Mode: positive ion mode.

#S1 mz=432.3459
(107.0818 19); (119.0845 32); (121.1018 30); (135.1172 32); (145.1042 25);
(151.1127 23); (173.1290 23); (175.1101 29); (175.1518 57); (176.1516 19);
(184.0714 41); (191.1378 31); (217.2006 24); (227.1766 34); (255.2128 23);
(257.1939 19); (287.0588 24); (309.2135 23); (379.3017 102); (380.2964 39);
(396.2967 36); (397.3112 469) (C27H41O2+); (398.3114 91); (414.3049 96); (415.2122 41);
(415.3178 999) (C27H43O3+); (416.3236 162); (432.3407 61) (C27H46NO3+ precursor)
Assignment: Best ion formula, uncertain: C27H46NO3+. This ion alone may not settle the call. (p = 0.57). RT = 5.9 min

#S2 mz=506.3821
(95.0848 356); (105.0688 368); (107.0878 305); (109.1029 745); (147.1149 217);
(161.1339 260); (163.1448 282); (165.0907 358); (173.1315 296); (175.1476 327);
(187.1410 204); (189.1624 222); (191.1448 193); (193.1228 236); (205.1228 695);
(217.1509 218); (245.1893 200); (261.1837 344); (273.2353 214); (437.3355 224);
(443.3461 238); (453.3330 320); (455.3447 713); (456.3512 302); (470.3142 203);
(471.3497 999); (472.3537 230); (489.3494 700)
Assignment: Best ion formula, uncertain: C30H52NO5+. RT = 6.4 min

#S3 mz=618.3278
(105.0326 261) (C7H5O+); (107.0853 75) (C8H11+); (109.1005 102) (C8H13+); (137.0964 111) (C9H13O+); (161.0959 98) (C11H13O+);
(171.1164 79) (C13H15+); (197.1325 291) (C15H17+); (211.1469 268) (C16H19+); (213.1260 81) (C15H17O+); (213.1625 79) (C16H21+);
(215.1417 196) (C15H19O+); (223.1470 166) (C17H19+); (225.1258 102) (C16H17O+); (239.1420 76) (C17H19O+); (241.1571 115) (C17H21O+);
(253.1948 566) (C19H25+); (263.1785 196) (C20H23+); (271.2050 310) (C19H27O+); (281.1887 919) (C20H25O+); (282.1919 129);
(299.1993 999) (C20H27O2+); (300.2015 120); (341.2098 417) (C22H29O3+); (359.2191 239) (C22H31O4+); (403.2239 178);
(421.2404 83) (C20H37O9+); (481.2576 554) (C29H37O6+); (482.2593 85)
Assignment: Ion C33H48NO10+, likely [M+NH4]+ of C33H44O10; structure open. (p = 0.87). RT = 5.7 min

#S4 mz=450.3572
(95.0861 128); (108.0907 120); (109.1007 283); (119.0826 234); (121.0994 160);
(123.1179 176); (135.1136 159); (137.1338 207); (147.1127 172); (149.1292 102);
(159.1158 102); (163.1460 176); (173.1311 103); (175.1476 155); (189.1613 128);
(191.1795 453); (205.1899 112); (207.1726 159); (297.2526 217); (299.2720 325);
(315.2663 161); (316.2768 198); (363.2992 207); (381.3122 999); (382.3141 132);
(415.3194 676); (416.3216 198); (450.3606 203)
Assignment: Ion C27H48NO4+, likely [M+NH4]+ of C27H44O4; structure open. RT = 5.8 min

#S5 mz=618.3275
(105.0336 173) (C7H5O+); (107.0856 76) (C8H11+); (109.1008 99) (C8H13+); (137.0957 98) (C9H13O+); (145.1011 79) (C11H13+);
(161.0973 97); (175.1122 73) (C12H15O+); (185.1330 74) (C14H17+); (197.1329 289) (C15H17+); (201.1288 83);
(211.1481 195) (C16H19+); (215.1407 193); (223.1502 132); (225.1257 104) (C16H17O+); (253.1940 562) (C19H25+);
(254.1982 72); (263.1788 261) (C20H23+); (271.2037 246) (C19H27O+); (281.1885 999) (C20H25O+); (282.1913 111);
(299.1990 895) (C20H27O2+); (300.2035 100); (341.2099 309) (C22H29O3+); (359.2199 180) (C22H31O4+); (403.2263 159);
(421.2323 90); (481.2577 534) (C29H37O6+); (482.2614 87)
Assignment: Ion C33H48NO10+, likely [M+NH4]+ of C33H44O10; structure open. (p = 0.87). RT = 5.9 min

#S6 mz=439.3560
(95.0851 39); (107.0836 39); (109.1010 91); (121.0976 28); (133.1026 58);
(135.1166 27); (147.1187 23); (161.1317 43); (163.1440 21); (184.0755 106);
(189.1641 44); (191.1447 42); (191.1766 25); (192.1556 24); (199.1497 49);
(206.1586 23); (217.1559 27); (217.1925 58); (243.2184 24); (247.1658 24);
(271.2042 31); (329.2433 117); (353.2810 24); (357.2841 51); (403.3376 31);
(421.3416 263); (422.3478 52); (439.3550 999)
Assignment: Small ions: 161.1317 C12H17+, 135.1166 C10H15+, 109.1010 C8H13+, 95.0851 C7H11+. Formula: undetermined. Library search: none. RT = 6.3 min

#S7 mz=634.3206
(105.0330 151) (C7H5O+); (105.0703 92) (C8H9+); (121.0279 366) (C7H5O2+); (137.0927 89); (157.1047 136);
(163.0425 90); (173.1330 105) (C13H17+); (175.1109 117) (C12H15O+); (189.1241 167); (197.1358 180);
(201.1279 90) (C14H17O+); (211.1441 141); (215.1376 176); (223.1508 124); (223.1701 92);
(225.1254 197) (C16H17O+); (241.1548 93); (253.1935 536) (C19H25+); (263.1769 103) (C20H23+); (271.2059 148) (C19H27O+);
(281.1902 707) (C20H25O+); (299.1984 999) (C20H27O2+); (313.1778 321) (C20H25O3+); (341.2061 170); (359.2374 144) (C26H31O+);
(419.2243 179) (C20H35O9+); (437.2373 105) (C20H37O10+); (497.2599 410) (C25H39NO9+•)
Assignment: Best ion formula, uncertain: C33H48NO11+. (p = 0.54). RT = 6.1 min

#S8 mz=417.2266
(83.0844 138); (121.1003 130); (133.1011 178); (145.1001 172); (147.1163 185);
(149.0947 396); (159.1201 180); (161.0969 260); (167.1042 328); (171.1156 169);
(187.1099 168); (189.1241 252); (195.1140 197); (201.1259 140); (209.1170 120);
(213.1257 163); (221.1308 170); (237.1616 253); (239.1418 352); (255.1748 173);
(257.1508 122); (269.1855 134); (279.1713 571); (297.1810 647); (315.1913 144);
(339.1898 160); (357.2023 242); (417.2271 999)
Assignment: Ion formula C24H33O6+; adduct and structure open. RT = 5.7 min

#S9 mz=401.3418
(121.1009 264); (123.1153 123); (133.1000 156); (137.1348 126); (147.1138 178);
(149.1343 284); (150.1320 107); (159.1124 128); (161.1305 263); (163.1526 307);
(175.1471 725) (C13H19+); (176.1521 160); (177.1624 320) (C13H21+); (179.1460 154); (187.1456 162);
(189.1633 453) (C14H21+); (191.1779 907) (C14H23+); (193.1567 446) (C13H21O+); (203.1789 383) (C15H23+); (205.1611 121);
(207.1756 671); (215.1844 194); (217.1927 193); (221.1866 211); (365.3253 240);
(383.3278 999) (C27H43O+); (384.3318 243); (401.3392 724) (C27H45O2+ precursor)
Assignment: Best ion formula, uncertain: C27H45O2+. This ion alone may not settle the call. (p = 0.66). RT = 6.1 min

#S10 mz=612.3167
(145.0996 30); (149.0987 40); (159.0422 41); (163.0718 47); (163.1156 31);
(173.1000 37); (177.0894 98) (C11H13O2+); (179.1077 26); (187.0773 39); (195.1118 36);
(205.0839 545) (C12H13O3+); (206.0892 46); (207.1175 45); (217.1131 50); (223.0952 223) (C12H15O4+);
(225.1261 90) (C16H17O+); (227.1105 32); (229.1226 33); (239.1808 47); (249.1740 31);
(253.1249 36); (267.1747 78) (C19H23O+); (277.1584 55) (C20H21O+); (285.1823 40) (C19H25O2+); (295.1667 172) (C20H23O2+);
(313.1776 999) (C20H25O3+); (314.1828 151); (355.1914 56)
Assignment: Best ion formula, uncertain: C34H46NO9+. (p = 0.57). RT = 5.9 min.
Possible structures for C34H42O9 [M+NH4]+ (probability): CC=C(C)C(=O)OC1C(O)C(C)=CC23OC2(CC(C)C3OC(=O)c2ccccc2)C(=O)C(C)C(OC(C)=O)C2C1C2(C)C (0.15); CC=C(C)C(=O)OC1C(C)CC23OC12C=C(C)C(O)C(OC(=O)c1ccccc1)C1C(C(OC(C)=O)C(C)C3=O)C1(C)C (0.03); other (0.82)

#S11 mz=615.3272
(145.0998 174) (C11H13+); (157.1007 209) (C12H13+); (161.0932 224); (171.1170 153) (C13H15+); (173.1306 165);
(189.1250 145); (201.0864 135) (C8H13N2O4+); (201.1248 119); (209.1315 151) (C16H17+); (211.1526 144);
(212.1506 118); (213.1266 150) (C15H17O+); (237.1612 130); (239.1395 110) (C12H19N2O3+); (251.1772 202) (C19H23+);
(255.1742 146) (C18H23O+); (269.1902 327) (C19H25O+); (279.1758 475); (295.1695 237) (C20H23O2+); (297.1824 898) (C20H25O2+);
(299.1654 111) (C22H21N+•); (313.1808 490); (314.1767 142) (C22H22N2+•); (315.1944 244) (C20H27O3+); (339.1922 153);
(357.2034 326) (C22H29O4+); (401.2180 150); (417.2247 999) (C24H33O6+)
Assignment: Best ion formula, uncertain: C33H47N2O9+. This ion alone may not settle the call. (p = 0.89). RT = 6.0 min

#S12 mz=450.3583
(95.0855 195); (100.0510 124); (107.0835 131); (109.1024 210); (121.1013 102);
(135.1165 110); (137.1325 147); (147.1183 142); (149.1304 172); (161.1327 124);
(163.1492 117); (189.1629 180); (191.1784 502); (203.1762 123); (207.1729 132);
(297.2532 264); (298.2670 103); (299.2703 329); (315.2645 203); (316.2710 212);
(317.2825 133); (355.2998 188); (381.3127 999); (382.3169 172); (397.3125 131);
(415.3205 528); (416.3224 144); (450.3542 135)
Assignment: Best ion formula, uncertain: C27H48NO4+. RT = 5.9 min

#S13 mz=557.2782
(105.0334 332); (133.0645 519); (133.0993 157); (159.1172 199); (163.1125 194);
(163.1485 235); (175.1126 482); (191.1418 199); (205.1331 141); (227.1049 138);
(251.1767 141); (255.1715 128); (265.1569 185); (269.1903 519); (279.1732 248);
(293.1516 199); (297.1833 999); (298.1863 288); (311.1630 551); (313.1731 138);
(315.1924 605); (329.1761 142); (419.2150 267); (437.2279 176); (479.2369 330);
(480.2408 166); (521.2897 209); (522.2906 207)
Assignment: Small ions: 163.1485 C12H19+, 159.1172 C12H15+. Formula: undetermined. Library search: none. RT = 6.4 min

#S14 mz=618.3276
(105.0333 252) (C7H5O+); (109.1006 103) (C8H13+); (137.0957 103) (C9H13O+); (149.0952 73) (C10H13O+); (161.0949 107) (C11H13O+);
(173.1315 80) (C13H17+); (185.1334 72); (197.1312 266) (C15H17+); (201.1252 99); (211.1469 217) (C16H19+);
(213.1632 85) (C16H21+); (215.1428 158) (C15H19O+); (223.1477 153) (C17H19+); (225.1258 71) (C16H17O+); (229.1572 72) (C16H21O+);
(241.1567 117) (C17H21O+); (253.1938 548) (C19H25+); (263.1788 178) (C20H23+); (271.2041 282) (C19H27O+); (281.1886 941) (C20H25O+);
(282.1917 102); (299.1989 999) (C20H27O2+); (300.2021 122); (341.2086 371) (C22H29O3+); (359.2206 261) (C22H31O4+);
(403.2249 212); (421.2366 102) (C27H33O4+); (481.2584 544) (C29H37O6+)
Assignment: Ion C33H48NO10+, likely [M+NH4]+ of C33H44O10; structure open. (p = 0.87). RT = 5.7 min

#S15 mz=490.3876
(109.1016 133) (C8H13+); (119.0879 71); (121.1005 81); (159.1161 61) (C12H15+); (173.1335 57);
(175.1523 78); (201.1659 61); (203.1823 69); (205.1564 66); (207.1793 59);
(295.1631 96); (313.1761 75); (379.3001 106) (C27H39O+); (397.3067 124) (C27H41O2+); (409.3398 162);
(410.3542 67); (419.3275 134) (C30H43O+); (427.3566 95) (C29H47O2+); (437.3371 667) (C30H45O2+); (438.3447 77);
(439.3555 109); (455.3471 999); (456.3529 191); (471.3516 163); (472.3547 116) (C30H48O4+•);
(473.3592 940) (C30H49O4+); (474.3692 153) (C30H50O4+•); (490.3848 451) (C30H52NO4+ precursor)
Assignment: Ion C30H52NO4+, likely [M+NH4]+ of C30H48O4; structure open. (p = 0.95). RT = 5.7 min

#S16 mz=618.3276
(105.0334 333) (C7H5O+); (137.0964 99) (C9H13O+); (145.1006 80) (C11H13+); (149.0952 74) (C10H13O+); (161.0954 105) (C11H13O+);
(173.1318 78) (C13H17+); (197.1310 254) (C15H17+); (201.1263 86) (C14H17O+); (211.1473 260) (C16H19+); (213.1613 96);
(215.1434 140) (C15H19O+); (223.1468 155) (C17H19+); (225.1267 81) (C16H17O+); (241.1581 128) (C17H21O+); (253.1939 499) (C19H25+);
(263.1789 200) (C20H23+); (271.2048 276) (C19H27O+); (281.1886 827) (C20H25O+); (282.1917 98); (299.1985 999) (C20H27O2+);
(300.2033 114); (341.2091 366) (C22H29O3+); (359.2201 262) (C22H31O4+); (403.2257 203); (421.2350 89) (C27H33O4+);
(463.2466 75); (481.2563 538) (C29H37O6+); (482.2643 94)
Assignment: Ion C33H48NO10+, likely [M+NH4]+ of C33H44O10; structure open. (p = 0.87). RT = 5.6 min

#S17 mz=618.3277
(105.0331 260) (C7H5O+); (107.0853 70) (C8H11+); (137.0954 80) (C9H13O+); (157.1002 92) (C12H13+); (159.1167 70) (C12H15+);
(161.0954 108) (C11H13O+); (173.1316 94) (C13H17+); (197.1323 207) (C15H17+); (201.1257 88) (C14H17O+); (211.1481 218) (C16H19+);
(215.1401 135); (223.1476 148) (C17H19+); (225.1249 72); (239.1410 80) (C17H19O+); (241.1580 125) (C17H21O+);
(253.1933 539) (C19H25+); (263.1769 187) (C20H23+); (271.2035 342) (C19H27O+); (281.1890 999) (C20H25O+); (282.1930 96);
(299.1986 906) (C20H27O2+); (300.2003 95); (341.2094 401) (C22H29O3+); (359.2188 246) (C22H31O4+); (403.2241 187);
(421.2389 130) (C30H31NO+•); (481.2565 516) (C29H37O6+); (482.2650 92)
Assignment: Ion C33H48NO10+, likely [M+NH4]+ of C33H44O10; structure open. (p = 0.87). RT = 5.7 min

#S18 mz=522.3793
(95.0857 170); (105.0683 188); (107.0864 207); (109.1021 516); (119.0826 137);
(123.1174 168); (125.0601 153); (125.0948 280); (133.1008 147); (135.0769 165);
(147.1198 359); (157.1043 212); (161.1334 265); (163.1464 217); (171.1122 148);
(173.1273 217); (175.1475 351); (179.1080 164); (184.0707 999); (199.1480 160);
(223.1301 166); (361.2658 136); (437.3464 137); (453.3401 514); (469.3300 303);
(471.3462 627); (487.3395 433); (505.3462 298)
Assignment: Precursor loses H2O + NH3 to 487.3395. Small ions: 125.0601 C7H9O2+, 123.1174 C9H15+, 95.0857 C7H11+. Formula: undetermined. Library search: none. RT = 5.8 min

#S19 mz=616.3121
(105.0331 195) (C7H5O+); (109.1011 52) (C8H13+); (161.0963 79) (C11H13O+); (161.1316 74) (C12H17+); (171.1157 59) (C13H15+);
(173.1318 75) (C13H17+); (185.1320 82) (C14H17+); (209.1313 94) (C16H17+); (213.1271 339) (C15H17O+); (213.1619 80) (C16H21+);
(215.1429 69) (C15H19O+); (227.1416 214) (C16H19O+); (239.1427 52) (C17H19O+); (241.1930 88) (C18H25+); (251.1790 144) (C19H23+);
(269.1887 656) (C19H25O+); (270.1929 77); (279.1728 246) (C20H23O+); (287.1999 106) (C19H27O2+); (297.1838 999) (C20H25O2+);
(298.1868 104); (315.1936 185) (C20H27O3+); (357.2059 96) (C22H29O4+); (391.2247 186) (C26H31O3+); (419.2181 127) (C27H31O4+);
(451.2484 93) (C28H35O5+); (479.2427 66) (C29H35O6+); (539.2655 50) (C31H39O8+)
Assignment: Ion C33H46NO10+, likely [M+NH4]+ of C33H42O10; structure open. (p = 0.87). RT = 6.3 min

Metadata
Source given for the study: eudicotyledons
Acquired on: Maxis II q-TOF
Preparation in this study: Plant extracts analysed on a Maxis II q-TOF with MS2 acquisition; solvent blanks and pooled QC injections interspersed.
Data set: Various plant parts
Keywords: Euphorbia, LC-MS
